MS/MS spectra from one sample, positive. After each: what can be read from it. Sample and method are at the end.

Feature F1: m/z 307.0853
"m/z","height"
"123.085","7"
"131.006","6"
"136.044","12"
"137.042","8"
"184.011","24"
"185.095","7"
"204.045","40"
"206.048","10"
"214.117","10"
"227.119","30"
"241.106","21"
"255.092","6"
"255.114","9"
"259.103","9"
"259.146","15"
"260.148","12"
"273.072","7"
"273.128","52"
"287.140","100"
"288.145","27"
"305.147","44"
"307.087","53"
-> Ion formula probably C13H15N4O3S+. Much of the strong signal is not assigned to this ion. RT = 161 s

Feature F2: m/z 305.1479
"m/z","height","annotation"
"111.083","7",""
"172.075","6","C11H10NO+"
"172.095","6",""
"185.096","5","C13H13O+"
"186.112","12","C9H16NO3+"
"199.120","15",""
"204.046","8",""
"213.107","6",""
"214.112","18",""
"215.124","5",""
"227.118","66","C14H15N2O+ (C2H6O3 lost)"
"228.117","13",""
"241.104","5",""
"245.130","22","C14H17N2O2+ (C2H4O2 lost)"
"246.131","8",""
"255.121","15",""
"259.138","19",""
"273.124","40","C15H17N2O3+ (CH4O lost)"
"274.127","10",""
"287.141","100","C16H19N2O3+ (H2O lost)"
"288.142","34",""
"305.152","31","C16H21N2O4+ (precursor)"
-> Likely formula C16H20N2O4 ([M+H]+, ion C16H21N2O4+). A better scan would help confirm this. Confidence 0.71. RT = 163 s

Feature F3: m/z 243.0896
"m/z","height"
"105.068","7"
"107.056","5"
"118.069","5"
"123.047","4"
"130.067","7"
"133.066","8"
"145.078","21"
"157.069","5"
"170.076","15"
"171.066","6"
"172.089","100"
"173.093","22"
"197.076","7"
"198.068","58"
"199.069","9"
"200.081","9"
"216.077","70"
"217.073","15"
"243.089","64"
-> Likely lumichrome, Cc1cc2nc3[nH]c(=O)[nH]c(=O)c3nc2cc1C (C12H10N4O2, [M+H]+). Much of the strong signal is not assigned to this ion. RT = 204 s

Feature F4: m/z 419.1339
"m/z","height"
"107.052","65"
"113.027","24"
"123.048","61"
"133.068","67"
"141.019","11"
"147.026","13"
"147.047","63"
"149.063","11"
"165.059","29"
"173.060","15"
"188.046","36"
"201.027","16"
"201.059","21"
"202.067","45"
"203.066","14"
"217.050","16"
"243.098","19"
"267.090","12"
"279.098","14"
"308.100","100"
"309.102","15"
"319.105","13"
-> Ion formula probably C21H23O9+. A better scan would help confirm this. Much of the strong signal is not assigned to this ion. RT = 207 s

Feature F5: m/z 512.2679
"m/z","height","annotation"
"126.024","79",""
"159.120","29","C9H19S+"
"161.137","20","C9H21S+"
"183.119","26",""
"199.147","39",""
"208.067","52",""
"209.135","100","C13H21S+"
"210.137","17",""
"211.141","19",""
"213.164","16","C16H21+"
"227.142","47","C16H19O+"
"241.158","16","C17H21O+"
"333.224","38",""
"334.222","17",""
"335.228","21",""
"337.251","35","C24H33O+"
"351.226","27",""
"369.241","24","C24H33O3+"
"462.250","29",""
"462.266","32",""
"476.246","19","C26H38NO5S+ (2 H2O lost)"
"478.259","31",""
-> Ion formula probably C26H42NO7S+. Likely class: Steroids and steroid derivatives. Confidence 0.78. RT = 235 s

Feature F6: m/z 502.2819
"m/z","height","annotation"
"126.025","21",""
"133.101","10","C10H13+"
"159.121","19","C9H19S+"
"171.119","9",""
"173.138","12",""
"195.122","12",""
"199.149","37","C15H19+"
"213.125","16",""
"213.160","20",""
"215.145","15","C12H23OS+"
"227.142","11","C16H19O+"
"227.181","16",""
"241.164","9","C14H25OS+"
"279.211","14",""
"281.226","100",""
"282.217","15",""
"305.233","12","C16H33O5+"
"306.236","10",""
"323.236","67","C23H31O+"
"324.240","17",""
"448.238","27","C21H38NO7S+ (C4H6 lost)"
"449.256","17","C22H41O7S+ (C3H3N lost)"
-> Composition C25H44NO7S+; not identified further. Likely class: Steroids and steroid derivatives. Confidence 1.00. RT = 238 s

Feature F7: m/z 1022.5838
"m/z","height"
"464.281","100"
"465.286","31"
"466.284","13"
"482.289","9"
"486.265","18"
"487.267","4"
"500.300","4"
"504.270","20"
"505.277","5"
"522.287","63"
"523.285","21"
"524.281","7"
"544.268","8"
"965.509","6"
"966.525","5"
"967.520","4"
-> Ion formula probably C52H90N2NaO12S2+. What was isolated is the M+1 isotope of that ion. Confidence 0.75. RT = 283 s

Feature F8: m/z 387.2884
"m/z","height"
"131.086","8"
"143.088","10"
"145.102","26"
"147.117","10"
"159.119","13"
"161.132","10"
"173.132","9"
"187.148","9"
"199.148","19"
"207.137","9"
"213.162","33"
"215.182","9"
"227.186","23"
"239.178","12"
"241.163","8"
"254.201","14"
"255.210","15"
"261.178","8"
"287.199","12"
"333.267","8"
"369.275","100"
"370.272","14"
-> Composition C25H39O3+; not identified further. RT = 313 s

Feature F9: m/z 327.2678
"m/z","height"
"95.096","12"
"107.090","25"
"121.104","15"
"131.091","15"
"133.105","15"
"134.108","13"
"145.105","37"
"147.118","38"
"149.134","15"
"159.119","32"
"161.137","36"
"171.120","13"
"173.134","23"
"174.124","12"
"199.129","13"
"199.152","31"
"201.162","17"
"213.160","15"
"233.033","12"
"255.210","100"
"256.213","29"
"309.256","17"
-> Ion formula probably C23H35O+. This ion alone may not settle the call. Much of the strong signal is not assigned to this ion. RT = 333 s

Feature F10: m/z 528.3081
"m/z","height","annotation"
"97.071","10",""
"104.112","38",""
"105.074","23",""
"117.071","12","C9H9+"
"119.089","19",""
"121.105","18",""
"131.089","23",""
"145.103","21",""
"147.119","11",""
"149.099","11",""
"169.103","11",""
"171.117","11","C13H15+"
"184.076","51","C12H10NO+"
"185.080","11",""
"186.078","11",""
"187.150","10",""
"216.066","19","C12H10NO3+"
"356.295","39","C24H38NO+"
"357.300","14",""
"387.205","9",""
"387.288","100","C25H39O3+"
"388.289","36",""
-> Ion formula probably C27H47NO7P+. Likely class: Glycerophospholipids. Confidence 0.80. RT = 359 s

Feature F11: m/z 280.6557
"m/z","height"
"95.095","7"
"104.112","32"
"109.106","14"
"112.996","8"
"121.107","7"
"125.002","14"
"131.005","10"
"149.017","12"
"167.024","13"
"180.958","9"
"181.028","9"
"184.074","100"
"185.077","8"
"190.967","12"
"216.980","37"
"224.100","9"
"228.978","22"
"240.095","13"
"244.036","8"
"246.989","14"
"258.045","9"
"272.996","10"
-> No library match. Formula: undetermined. RT = 365 s

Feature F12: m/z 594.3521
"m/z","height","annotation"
"104.112","20",""
"109.108","6",""
"111.126","5",""
"140.068","5","C5H11NNaO2+"
"143.079","6",""
"146.988","17",""
"173.047","6",""
"184.074","100",""
"185.083","6",""
"186.081","6",""
"217.115","5",""
"239.217","6",""
"313.262","5",""
"389.290","6",""
"455.340","12",""
"478.335","7",""
"522.268","5",""
"533.282","11",""
"535.277","44","C27H45NaO7P+ (C3H9N lost)"
"536.268","10",""
"537.259","8",""
"591.419","7",""
-> Ion formula probably C30H54NNaO7P+. A better scan would help confirm this. Confidence 0.75. RT = 370 s

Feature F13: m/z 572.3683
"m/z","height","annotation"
"104.110","15",""
"184.075","100","C12H10NO+"
"185.079","7",""
"511.278","16",""
-> Likely formula C30H54NO7P ([M+H]+, ion C30H55NO7P+). Likely class: Glycerophospholipids. A better scan would help confirm this. Confidence 0.84. RT = 371 s

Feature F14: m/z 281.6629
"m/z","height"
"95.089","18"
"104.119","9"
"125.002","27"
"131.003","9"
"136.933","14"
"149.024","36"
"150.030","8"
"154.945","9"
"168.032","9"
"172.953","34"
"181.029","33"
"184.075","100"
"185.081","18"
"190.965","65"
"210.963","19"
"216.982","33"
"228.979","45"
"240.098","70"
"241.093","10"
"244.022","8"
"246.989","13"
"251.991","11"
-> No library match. Formula: undetermined. RT = 379 s

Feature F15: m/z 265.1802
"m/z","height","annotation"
"105.077","5",""
"109.069","15",""
"119.091","8",""
"120.866","5",""
"121.031","12",""
"121.100","5",""
"135.105","5",""
"141.094","5",""
"145.053","5",""
"145.107","10",""
"147.117","10","C11H15+"
"149.132","9","C11H17+"
"153.058","44",""
"154.062","6",""
"161.057","7",""
"177.092","45","C11H13O2+ (C5H12O lost)"
"190.957","6",""
"209.118","100","C12H17O3+ (C4H8 lost)"
"210.122","22",""
"233.148","12",""
"234.161","9",""
"265.178","12","C16H25O3+ (precursor)"
-> Likely formula C16H24O3 ([M+H]+, ion C16H25O3+). Confidence 0.71. RT = 383 s

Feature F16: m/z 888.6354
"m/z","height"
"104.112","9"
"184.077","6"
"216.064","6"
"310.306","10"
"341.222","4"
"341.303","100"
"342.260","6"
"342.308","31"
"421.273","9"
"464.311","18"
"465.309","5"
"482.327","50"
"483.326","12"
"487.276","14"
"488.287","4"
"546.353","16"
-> Ion formula probably C54H88NaO8+. What was isolated is the M+1 isotope of that ion. RT = 383 s

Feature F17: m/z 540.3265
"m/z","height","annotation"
"102.060","69",""
"103.063","11",""
"104.107","25","C5H14NO+"
"126.065","6",""
"148.016","7","C4H7NO3P+"
"182.020","6",""
"184.042","5",""
"184.077","23","C12H10NO+"
"190.904","5",""
"198.090","5","C6H17NO4P+"
"240.108","6",""
"258.107","5",""
"274.073","5",""
"341.234","8","C19H33O5+"
"341.304","100","C21H41O3+"
"342.309","36",""
"368.320","7",""
"447.216","5",""
"477.229","6",""
"483.225","5",""
"506.327","9",""
"506.349","9",""
-> Likely formula C25H50NO9P ([M+H]+, ion C25H51NO9P+). Likely class: Glycerophospholipids. Confidence 0.80. RT = 391 s.
Possible structures for C25H50NO9P [M+H]+ (probability): CCCCCCCCCCCCCCCCCC(=O)OCC(O)COP(=O)(O)OCC(N)C(=O)OC 0.20; CCCCCCCCCCCCCCCCCC(=O)OCC(O)COP(=O)(O)OC(C)C(N)C(=O)O 0.11; CCCCCCCCCCCCCCCCCC(=O)OCC(O)COP(=O)(O)OCC(NC)C(=O)O 0.07; CCCCCCCCCCCCCCCCCC(=O)OCC(O)COP(=O)(O)OCCNCC(=O)O (in silico) 0.03; not listed 0.59

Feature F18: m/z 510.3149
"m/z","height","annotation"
"95.089","5",""
"104.112","7",""
"109.104","8",""
"111.122","6",""
"116.038","5",""
"141.075","5",""
"144.069","5",""
"184.071","12",""
"198.207","5",""
"256.251","5",""
"264.262","13",""
"283.276","4",""
"285.279","5","C18H37O2+"
"341.305","100","C21H41O3+"
"342.304","22",""
"343.314","4",""
"451.311","5",""
-> Ion formula probably C24H49NO8P+. Likely class: Glycerophospholipids. Confidence 0.76. RT = 441 s

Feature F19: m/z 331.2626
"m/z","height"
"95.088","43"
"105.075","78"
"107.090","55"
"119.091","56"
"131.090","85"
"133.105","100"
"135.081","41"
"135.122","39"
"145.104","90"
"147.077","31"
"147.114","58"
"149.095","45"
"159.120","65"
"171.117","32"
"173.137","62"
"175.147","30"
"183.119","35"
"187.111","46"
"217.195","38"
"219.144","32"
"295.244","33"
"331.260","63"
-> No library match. Formula: undetermined. Losses from the precursor: 2 H2O to 295.244. By mass alone: 171.117 C13H15+, 135.081 C9H11O+. RT = 444 s

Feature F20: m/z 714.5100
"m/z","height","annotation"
"105.074","6",""
"119.083","8",""
"123.124","7",""
"133.109","6",""
"135.121","10",""
"147.115","8",""
"159.122","6",""
"163.160","4",""
"184.075","100","C12H10NO+"
"239.235","11",""
"243.207","7",""
"261.224","8","C18H29O+"
"262.231","7",""
"282.272","6",""
"304.263","6","C20H34NO+"
"313.268","11",""
"317.251","12",""
"335.253","4",""
"573.486","75","C37H65O4+"
"574.491","36",""
"575.473","10",""
"576.484","5",""
-> Ion formula probably C39H73NO8P+. A better scan would help confirm this. Confidence 0.75. RT = 475 s

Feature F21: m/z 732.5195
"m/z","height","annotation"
"107.088","5",""
"109.106","4",""
"135.118","9","C10H15+"
"147.117","5","C11H15+"
"149.134","6",""
"184.075","100",""
"185.076","9",""
"239.237","6","C16H31O+"
"243.207","6",""
"261.217","4",""
"304.267","12",""
"313.278","10",""
"317.247","8","C21H33O2+"
"318.248","9",""
"335.255","5",""
"339.289","12","C21H39O3+"
"573.367","4",""
"573.488","71","C37H65O4+"
"574.489","36",""
"575.495","12",""
-> Ion formula probably C39H75NO9P+. A better scan would help confirm this. Confidence 0.70. RT = 476 s

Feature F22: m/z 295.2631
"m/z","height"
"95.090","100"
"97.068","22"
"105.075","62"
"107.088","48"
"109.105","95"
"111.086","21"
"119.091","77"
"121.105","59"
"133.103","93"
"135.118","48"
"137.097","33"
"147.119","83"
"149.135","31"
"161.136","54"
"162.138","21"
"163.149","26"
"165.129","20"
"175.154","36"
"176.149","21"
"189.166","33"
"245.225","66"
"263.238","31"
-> Composition C19H35O2+; not identified further. A better scan would help confirm this. Much of the strong signal is not assigned to this ion. RT = 479 s

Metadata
Source given for the study: animalia
Instrument: maXis
Preparation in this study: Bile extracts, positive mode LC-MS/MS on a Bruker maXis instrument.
Method: positive mode LC-MS/MS, maXis
Material: bile
Title: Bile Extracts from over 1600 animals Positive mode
